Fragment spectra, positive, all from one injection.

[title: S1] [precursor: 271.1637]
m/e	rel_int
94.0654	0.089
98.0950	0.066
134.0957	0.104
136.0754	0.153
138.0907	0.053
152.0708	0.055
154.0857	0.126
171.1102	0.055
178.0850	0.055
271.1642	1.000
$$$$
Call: Likely formula C13H22N2O4 ([M+H]+, ion C13H23N2O4+). A better scan would help confirm this. Estimated probability 0.70. Observed at 130 s.
Assigned peaks: 94.0654 C6H8N+; 98.0950 C6H12N+; 134.0957 C9H12N+; 136.0754 C8H10NO+; 138.0907 C8H12NO+; 154.0857 C8H12NO2+; 178.0850 C10H12NO2+; 271.1642 C13H23N2O4+ precursor

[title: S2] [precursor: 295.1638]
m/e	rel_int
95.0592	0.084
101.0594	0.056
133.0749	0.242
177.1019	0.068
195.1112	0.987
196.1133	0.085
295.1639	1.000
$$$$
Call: Tentative composition C15H23N2O4+. Estimated probability 0.61. Observed at 143 s.
Assigned peaks: 95.0592 C5H7N2+; 101.0594 C5H9O2+; 133.0749 C8H9N2+; 177.1019 C10H13N2O+; 195.1112 C10H15N2O2+; 295.1639 C15H23N2O4+ precursor

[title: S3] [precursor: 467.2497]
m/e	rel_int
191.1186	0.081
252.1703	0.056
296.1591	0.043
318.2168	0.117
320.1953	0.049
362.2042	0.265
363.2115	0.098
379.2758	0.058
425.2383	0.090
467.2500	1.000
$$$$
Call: Likely formula C22H34N4O7 ([M+H]+, ion C22H35N4O7+). A better scan would help confirm this. Estimated probability 0.79. Observed at 153 s.
Structure candidates for C22H34N4O7 [M+H]+, most likely first: 0.11 CC(=O)NC(CCCCN=c1ccn(CCCCC(NC(C)=O)C(=O)O)c(C)c1O)C(=O)O; 0.89 other
Assigned peaks: 296.1591 C14H22N3O4+; 320.1953 C17H26N3O3+; 362.2042 C19H28N3O4+; 363.2115 C16H31N2O7+; 425.2383 C20H33N4O6+; 467.2500 C22H35N4O7+ precursor

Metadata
Source: Mus musculus
MS platform: maXis
Sample: genotype: TH-Cre; time: post-injection day 9; material: fecal pellet; latitude and longitude as deposited: 34.15 N, 118.14 W; method: C18 UHPLC maXis positive; extract: 50% methanol; treatment: control (no stimulation)
Title: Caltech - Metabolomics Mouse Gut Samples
Keywords: mouse, fecal, cecum
